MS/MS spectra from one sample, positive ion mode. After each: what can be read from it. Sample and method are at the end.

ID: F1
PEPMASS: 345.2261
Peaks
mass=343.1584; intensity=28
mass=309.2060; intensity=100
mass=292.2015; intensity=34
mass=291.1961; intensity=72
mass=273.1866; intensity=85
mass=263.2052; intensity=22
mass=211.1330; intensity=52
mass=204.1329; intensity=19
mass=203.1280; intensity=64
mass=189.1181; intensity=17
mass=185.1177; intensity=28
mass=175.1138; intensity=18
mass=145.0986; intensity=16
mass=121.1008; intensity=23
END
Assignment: Ion C18H33O6+, likely [M+H]+ of C18H32O6; structure open. (p = 0.77). Retention time: 3.0 min.
Ranked candidates for C18H32O6 [M+H]+: delta10-13-PhytoF, CCC1OC(C(O)C=CC(O)CCCCCCCC(=O)O)CC1O 0.15; FA 18:2+4O, CCC(O)C1CC(O)C(C=CC(O)CCCCCCCC(=O)O)O1 0.11; delta14-10-PhytoF, CCC(O)C=CC1OC(C(O)CCCCCCCC(=O)O)CC1O 0.10; something else 0.64
Assigned peaks: 121.1008 C9H13+; 185.1177 C10H17O3+ loss of C8H16O3; 203.1280 C10H19O4+ loss of C8H14O2; 211.1330 C12H19O3+ loss of C6H14O3; 291.1961 C18H27O3+ loss of 3 H2O; 309.2060 C18H29O4+ loss of 2 H2O

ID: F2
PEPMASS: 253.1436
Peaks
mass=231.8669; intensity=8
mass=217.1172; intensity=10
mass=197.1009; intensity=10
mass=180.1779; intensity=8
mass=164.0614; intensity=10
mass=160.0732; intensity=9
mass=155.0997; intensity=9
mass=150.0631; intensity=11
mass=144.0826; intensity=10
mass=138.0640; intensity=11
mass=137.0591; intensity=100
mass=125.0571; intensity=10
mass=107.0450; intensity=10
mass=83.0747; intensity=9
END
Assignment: Ion C14H21O4+, likely [M+H]+ of C14H20O4; structure open. (p = 0.74). Retention time: 3.0 min.
Assigned peaks: 137.0591 C8H9O2+ loss of C6H12O2

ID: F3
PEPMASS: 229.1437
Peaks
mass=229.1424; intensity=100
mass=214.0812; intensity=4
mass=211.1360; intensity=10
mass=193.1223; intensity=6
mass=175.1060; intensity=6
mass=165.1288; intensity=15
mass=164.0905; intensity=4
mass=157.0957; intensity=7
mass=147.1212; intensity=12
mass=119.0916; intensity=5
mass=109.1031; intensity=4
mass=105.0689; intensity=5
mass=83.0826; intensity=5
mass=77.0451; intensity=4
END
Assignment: Ion formula C12H21O4+; adduct and structure open. A better scan would help confirm this. Retention time: 3.0 min.

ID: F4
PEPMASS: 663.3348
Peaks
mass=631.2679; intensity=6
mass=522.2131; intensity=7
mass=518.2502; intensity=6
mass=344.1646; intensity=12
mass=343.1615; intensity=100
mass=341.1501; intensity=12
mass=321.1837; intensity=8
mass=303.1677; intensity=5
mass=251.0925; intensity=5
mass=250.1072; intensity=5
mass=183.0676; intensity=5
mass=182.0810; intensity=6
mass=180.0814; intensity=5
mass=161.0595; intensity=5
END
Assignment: Ion C34H48N4NaO8+, likely [2M+Na]+ of C17H24N2O4; structure open. Another ion of the same compound would help confirm this. (p = 0.86). Retention time: 2.8 min.
Assigned peaks: 161.0595 C10H9O2+; 182.0810 C9H12NO3+; 250.1072 C13H16NO4+; 251.0925 C14H11N4O+; 321.1837 C22H25O2+; 522.2131 C29H32NO8+ loss of C5H16N3Na

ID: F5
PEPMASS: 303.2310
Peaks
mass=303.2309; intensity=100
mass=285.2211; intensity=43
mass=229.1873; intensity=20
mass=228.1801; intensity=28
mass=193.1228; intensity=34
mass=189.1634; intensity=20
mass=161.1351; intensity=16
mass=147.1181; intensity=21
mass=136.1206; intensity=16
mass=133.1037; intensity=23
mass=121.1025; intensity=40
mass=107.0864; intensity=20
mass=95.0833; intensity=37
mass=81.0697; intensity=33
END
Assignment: Ion formula C20H31O2+; adduct and structure open. Retention time: 4.8 min.

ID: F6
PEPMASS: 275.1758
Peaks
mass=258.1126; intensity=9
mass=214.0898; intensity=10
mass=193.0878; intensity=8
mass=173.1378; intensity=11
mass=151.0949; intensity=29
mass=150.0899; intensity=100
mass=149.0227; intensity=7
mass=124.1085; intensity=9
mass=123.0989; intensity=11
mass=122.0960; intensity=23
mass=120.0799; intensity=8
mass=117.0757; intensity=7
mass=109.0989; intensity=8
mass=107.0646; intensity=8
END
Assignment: Small ions: 122.0960 C8H12N+, 120.0799 C8H10N+. Formula candidates: C16H23N2O2+ (30% of fragment height). Retention time: 3.2 min.

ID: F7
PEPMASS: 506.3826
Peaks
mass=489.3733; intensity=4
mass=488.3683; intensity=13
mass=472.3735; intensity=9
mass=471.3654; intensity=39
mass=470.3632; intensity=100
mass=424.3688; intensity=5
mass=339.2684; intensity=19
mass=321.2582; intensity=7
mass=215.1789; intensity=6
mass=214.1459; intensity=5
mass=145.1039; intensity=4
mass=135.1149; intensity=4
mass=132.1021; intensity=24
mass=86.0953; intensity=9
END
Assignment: Tentatively leucinodeoxycholic acid, CC(C)CC(NC(=O)CCC(C)C1CCC2C3CCC4CC(O)CCC4(C)C3CC(O)C12C)C(=O)O or a related isomer (C30H51NO5, [M+H]+). Class: Steroids and steroid derivatives. (p = 0.51). Retention time: 4.4 min.
Ranked candidates for C30H51NO5 [M+H]+: leucinodeoxycholic acid, CC(C)CC(NC(=O)CCC(C)C1CCC2C3CCC4CC(O)CCC4(C)C3CC(O)C12C)C(=O)O 0.43; Ile-DCA, CCC(C)C(NC(=O)CCC(C)C1CCC2C3CCC4CC(O)CCC4(C)C3CC(O)C12C)C(=O)O 0.07; something else 0.50
Assigned peaks: 86.0953 C5H12N+; 132.1021 C6H14NO2+; 215.1789 C16H23+; 470.3632 C30H48NO3+ loss of 2 H2O; 488.3683 C30H50NO4+ loss of H2O

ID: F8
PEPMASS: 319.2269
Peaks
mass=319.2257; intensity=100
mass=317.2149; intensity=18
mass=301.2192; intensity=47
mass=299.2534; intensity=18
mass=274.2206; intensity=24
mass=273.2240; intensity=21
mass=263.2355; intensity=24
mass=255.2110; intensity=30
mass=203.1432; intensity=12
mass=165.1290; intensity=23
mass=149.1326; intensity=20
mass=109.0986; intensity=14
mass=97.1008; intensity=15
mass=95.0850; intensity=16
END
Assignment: Ion C20H31O3+, likely [M+H]+ of C20H30O3; structure open. Retention time: 4.1 min.

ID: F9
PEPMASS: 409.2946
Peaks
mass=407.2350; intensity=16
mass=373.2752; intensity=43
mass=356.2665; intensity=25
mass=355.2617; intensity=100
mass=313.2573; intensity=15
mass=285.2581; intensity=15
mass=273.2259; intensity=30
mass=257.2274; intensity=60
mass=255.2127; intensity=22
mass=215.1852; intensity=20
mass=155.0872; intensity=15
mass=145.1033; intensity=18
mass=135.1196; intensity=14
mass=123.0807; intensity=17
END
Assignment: Tentative composition C24H41O5+. A better scan would help confirm this. Retention time: 3.6 min.

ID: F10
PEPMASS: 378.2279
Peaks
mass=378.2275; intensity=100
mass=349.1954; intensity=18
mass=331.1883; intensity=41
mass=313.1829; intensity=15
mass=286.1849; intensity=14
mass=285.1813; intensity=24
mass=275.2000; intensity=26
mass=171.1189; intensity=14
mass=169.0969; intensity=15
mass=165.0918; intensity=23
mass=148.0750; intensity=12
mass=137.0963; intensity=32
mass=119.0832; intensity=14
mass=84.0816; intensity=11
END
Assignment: Tentative composition C21H32NO5+. Retention time: 2.8 min.

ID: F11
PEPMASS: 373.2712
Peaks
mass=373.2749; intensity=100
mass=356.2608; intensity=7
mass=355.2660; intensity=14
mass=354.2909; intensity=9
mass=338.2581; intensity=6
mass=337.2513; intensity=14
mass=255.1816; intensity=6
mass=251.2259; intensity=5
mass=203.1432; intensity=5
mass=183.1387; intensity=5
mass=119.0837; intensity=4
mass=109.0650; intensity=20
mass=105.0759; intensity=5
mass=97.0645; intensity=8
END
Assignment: Ion formula C24H37O3+; adduct and structure open. A better scan would help confirm this. Retention time: 4.9 min.

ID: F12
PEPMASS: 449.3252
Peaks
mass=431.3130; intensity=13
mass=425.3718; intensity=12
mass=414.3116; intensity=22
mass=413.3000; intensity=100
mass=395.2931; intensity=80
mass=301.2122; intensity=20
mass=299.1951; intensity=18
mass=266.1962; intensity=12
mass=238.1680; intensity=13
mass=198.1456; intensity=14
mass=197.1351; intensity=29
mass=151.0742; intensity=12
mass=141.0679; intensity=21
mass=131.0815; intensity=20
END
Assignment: Tentative composition C27H45O5+. Retention time: 4.0 min.

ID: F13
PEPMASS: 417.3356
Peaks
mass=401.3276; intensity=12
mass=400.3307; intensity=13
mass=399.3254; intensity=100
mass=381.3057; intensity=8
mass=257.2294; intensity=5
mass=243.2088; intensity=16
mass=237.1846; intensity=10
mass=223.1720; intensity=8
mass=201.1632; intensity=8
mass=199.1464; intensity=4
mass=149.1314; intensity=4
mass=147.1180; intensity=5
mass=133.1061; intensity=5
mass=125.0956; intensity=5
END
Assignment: Ion C27H45O3+, likely [M+H]+ of C27H44O3; structure open. (p = 0.81). Retention time: 5.2 min.
Assigned peaks: 125.0956 C8H13O+; 149.1314 C11H17+; 199.1464 C15H19+; 201.1632 C15H21+; 237.1846 C15H25O2+ loss of C12H20O; 243.2088 C18H27+ loss of C9H18O3; 399.3254 C27H43O2+ loss of H2O

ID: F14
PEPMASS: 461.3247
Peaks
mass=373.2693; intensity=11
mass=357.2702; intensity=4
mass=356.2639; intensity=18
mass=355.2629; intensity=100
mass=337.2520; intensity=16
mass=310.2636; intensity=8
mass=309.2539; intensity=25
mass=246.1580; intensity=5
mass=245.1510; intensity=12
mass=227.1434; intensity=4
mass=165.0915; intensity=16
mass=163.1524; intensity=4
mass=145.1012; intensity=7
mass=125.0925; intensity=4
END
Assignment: Small ions: 165.0915 C10H13O2+, 145.1012 C11H13+. Retention time: 5.5 min.

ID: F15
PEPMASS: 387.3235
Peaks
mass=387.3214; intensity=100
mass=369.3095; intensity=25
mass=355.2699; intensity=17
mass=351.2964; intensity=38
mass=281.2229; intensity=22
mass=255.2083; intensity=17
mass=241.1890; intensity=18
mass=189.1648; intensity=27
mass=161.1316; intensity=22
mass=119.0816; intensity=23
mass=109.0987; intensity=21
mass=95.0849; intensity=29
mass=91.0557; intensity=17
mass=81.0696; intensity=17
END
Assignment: Tentative composition C26H43O2+. A better scan would help confirm this. Retention time: 4.0 min.

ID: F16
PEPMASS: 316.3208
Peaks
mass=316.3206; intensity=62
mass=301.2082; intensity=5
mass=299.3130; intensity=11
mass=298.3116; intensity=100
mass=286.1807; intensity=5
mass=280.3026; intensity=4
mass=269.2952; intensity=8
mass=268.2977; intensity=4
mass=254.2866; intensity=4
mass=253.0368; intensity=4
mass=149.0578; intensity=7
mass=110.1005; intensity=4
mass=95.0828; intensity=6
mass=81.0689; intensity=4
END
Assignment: Tentative composition C19H42NO2+. A better scan would help confirm this. Retention time: 4.8 min.

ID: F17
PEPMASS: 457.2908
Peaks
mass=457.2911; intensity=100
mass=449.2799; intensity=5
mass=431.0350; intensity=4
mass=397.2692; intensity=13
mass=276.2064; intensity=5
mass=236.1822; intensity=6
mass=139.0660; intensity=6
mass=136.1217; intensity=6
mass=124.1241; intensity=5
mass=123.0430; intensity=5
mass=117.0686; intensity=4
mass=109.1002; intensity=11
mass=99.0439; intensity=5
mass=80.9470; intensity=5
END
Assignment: Precursor loses C2H4O2 to 397.2692. Small ions: 109.1002 C8H13+. Retention time: 5.1 min.

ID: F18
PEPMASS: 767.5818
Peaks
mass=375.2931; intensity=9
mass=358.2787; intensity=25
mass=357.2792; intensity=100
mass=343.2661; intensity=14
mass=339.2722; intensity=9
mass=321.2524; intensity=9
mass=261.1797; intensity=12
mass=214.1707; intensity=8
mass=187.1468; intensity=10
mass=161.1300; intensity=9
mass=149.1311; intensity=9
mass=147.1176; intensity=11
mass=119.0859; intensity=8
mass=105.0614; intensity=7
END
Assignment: Ion C48H79O7+, likely [M+H]+ of C48H78O7; structure open. (p = 0.74). Retention time: 3.8 min.
Assigned peaks: 119.0859 C9H11+; 149.1311 C11H17+; 187.1468 C14H19+; 357.2792 C24H37O2+

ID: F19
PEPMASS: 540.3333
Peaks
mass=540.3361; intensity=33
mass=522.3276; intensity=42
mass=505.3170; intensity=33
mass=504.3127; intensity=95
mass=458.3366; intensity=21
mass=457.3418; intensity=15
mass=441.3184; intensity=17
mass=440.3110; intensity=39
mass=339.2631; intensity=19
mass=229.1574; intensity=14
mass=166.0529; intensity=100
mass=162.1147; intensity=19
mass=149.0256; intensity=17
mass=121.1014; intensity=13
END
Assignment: Ion C29H50NO6S+, likely [M+H]+ of C29H49NO6S; structure open. (p = 0.82). Retention time: 3.4 min.
Assigned peaks: 121.1014 C9H13+; 149.0256 C5H9O3S+; 166.0529 C5H12NO3S+; 229.1574 C16H21O+; 441.3184 C25H45O6+ loss of C4H5NS; 458.3366 C29H46O4+•; 504.3127 C29H46NO4S+ loss of 2 H2O; 540.3361 C29H50NO6S+ (precursor)

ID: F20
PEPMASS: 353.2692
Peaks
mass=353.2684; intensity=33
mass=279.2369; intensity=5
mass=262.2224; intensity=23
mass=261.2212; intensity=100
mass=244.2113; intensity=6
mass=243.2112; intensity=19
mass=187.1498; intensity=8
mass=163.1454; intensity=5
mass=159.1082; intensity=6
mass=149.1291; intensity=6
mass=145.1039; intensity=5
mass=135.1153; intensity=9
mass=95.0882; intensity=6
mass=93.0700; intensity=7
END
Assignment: Ion C21H37O4+, likely [M+H]+ of C21H36O4; structure open. (p = 0.82). Retention time: 4.4 min.
Assigned peaks: 93.0700 C7H9+; 135.1153 C10H15+; 243.2112 C18H27+ loss of C3H10O4; 261.2212 C18H29O+ loss of C3H8O3; 353.2684 C21H37O4+ (precursor)

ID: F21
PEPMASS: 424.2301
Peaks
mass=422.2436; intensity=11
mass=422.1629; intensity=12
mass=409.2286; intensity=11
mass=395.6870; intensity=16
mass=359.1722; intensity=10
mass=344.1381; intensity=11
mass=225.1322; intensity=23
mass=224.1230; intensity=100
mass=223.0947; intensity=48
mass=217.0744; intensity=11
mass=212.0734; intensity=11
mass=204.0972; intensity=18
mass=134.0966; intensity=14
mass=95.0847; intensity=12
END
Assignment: Small ions: 134.0966 C9H12N+, 95.0847 C7H11+. Retention time: 2.8 min.

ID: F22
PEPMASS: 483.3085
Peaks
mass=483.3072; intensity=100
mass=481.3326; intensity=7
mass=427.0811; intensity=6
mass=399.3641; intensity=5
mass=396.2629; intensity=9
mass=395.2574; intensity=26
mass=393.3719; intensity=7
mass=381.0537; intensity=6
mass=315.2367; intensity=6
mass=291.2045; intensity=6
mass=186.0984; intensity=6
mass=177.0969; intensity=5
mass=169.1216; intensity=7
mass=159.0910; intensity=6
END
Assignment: Ion formula C28H44NaO5+; adduct and structure open. Another ion of the same compound would help confirm this. Retention time: 5.6 min.

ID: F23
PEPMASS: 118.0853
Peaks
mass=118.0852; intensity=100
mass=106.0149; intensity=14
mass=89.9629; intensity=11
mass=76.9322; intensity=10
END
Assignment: Tentative composition C5H12NO2+. A better scan would help confirm this. Retention time: 3.9 min.

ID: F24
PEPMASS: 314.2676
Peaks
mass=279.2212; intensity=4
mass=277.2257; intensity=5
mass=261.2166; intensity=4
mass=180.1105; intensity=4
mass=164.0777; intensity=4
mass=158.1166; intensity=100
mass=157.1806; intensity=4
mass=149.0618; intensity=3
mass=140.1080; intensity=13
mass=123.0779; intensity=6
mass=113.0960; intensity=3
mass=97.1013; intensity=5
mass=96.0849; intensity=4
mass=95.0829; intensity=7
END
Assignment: Tentative composition C18H36NO3+. A better scan would help confirm this. (p = 0.68). Retention time: 3.3 min.
Assigned peaks: 97.1013 C7H13+; 158.1166 C8H16NO2+ loss of C10H20O

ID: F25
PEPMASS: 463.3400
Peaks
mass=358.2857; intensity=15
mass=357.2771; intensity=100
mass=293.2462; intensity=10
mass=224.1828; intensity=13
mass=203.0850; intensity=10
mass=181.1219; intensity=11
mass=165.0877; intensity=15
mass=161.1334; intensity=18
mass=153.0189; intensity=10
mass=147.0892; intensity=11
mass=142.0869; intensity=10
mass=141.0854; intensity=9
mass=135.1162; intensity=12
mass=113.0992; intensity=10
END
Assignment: Tentative composition C28H47O5+. (p = 0.89). Retention time: 5.8 min.
Assigned peaks: 135.1162 C10H15+; 181.1219 C11H17O2+; 203.0850 C16H11+; 293.2462 C19H33O2+ loss of C9H14O3; 357.2771 C24H37O2+ loss of C4H10O3; 358.2857 C24H38O2+•

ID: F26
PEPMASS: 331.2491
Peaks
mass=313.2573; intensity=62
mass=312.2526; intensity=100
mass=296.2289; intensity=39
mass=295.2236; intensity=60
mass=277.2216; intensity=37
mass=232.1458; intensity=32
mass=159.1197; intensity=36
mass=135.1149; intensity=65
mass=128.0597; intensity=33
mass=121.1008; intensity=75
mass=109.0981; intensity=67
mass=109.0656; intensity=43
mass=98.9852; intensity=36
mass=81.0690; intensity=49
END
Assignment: Small ions: 121.1008 C9H13+, 81.0690 C6H9+. Retention time: 3.0 min.

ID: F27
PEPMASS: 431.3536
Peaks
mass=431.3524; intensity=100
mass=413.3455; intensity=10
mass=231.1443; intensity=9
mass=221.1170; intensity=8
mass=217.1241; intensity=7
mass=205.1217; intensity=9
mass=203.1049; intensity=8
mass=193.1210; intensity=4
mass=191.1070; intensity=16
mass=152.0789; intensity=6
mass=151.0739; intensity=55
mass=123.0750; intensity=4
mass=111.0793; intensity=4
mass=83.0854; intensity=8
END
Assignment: Ion C28H47O3+, likely [M+H]+ of C28H46O3; structure open. Class: Prenol lipids. (p = 0.81). Retention time: 5.8 min.
Ranked candidates for C28H46O3 [M+H]+: Cc1c(O)cc2c(c1C)OC(C)(C(=O)CCC(C)CCCC(C)CCCC(C)C)CC2 (in silico) 0.08; Cc1c(O)cc2c(c1C)OC(C)(CCCC(C)CCCC(C)CCCC(C)C)CC2=O 0.04; something else 0.88
Assigned peaks: 83.0854 C6H11+; 111.0793 C7H11O+; 151.0739 C9H11O2+; 191.1070 C12H15O2+; 193.1210 C12H17O2+; 203.1049 C13H15O2+; 205.1217 C13H17O2+; 221.1170 C13H17O3+; 431.3524 C28H47O3+ (precursor)

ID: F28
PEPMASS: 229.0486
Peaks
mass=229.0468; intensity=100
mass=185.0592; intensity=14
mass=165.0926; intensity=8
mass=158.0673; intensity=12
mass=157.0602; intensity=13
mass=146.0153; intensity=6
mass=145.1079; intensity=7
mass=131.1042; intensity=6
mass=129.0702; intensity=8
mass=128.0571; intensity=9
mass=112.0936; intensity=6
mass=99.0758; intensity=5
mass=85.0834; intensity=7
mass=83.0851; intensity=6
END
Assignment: Tentative composition C13H9O4+. Retention time: 2.8 min.

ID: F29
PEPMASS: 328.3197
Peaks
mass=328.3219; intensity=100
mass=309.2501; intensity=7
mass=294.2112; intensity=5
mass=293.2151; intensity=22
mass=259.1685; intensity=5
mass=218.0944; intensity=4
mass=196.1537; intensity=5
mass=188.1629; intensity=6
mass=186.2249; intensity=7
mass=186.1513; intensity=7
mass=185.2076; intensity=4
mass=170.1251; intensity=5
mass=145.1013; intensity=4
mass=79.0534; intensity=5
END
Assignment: Tentative composition C20H42NO2+. Retention time: 3.7 min.
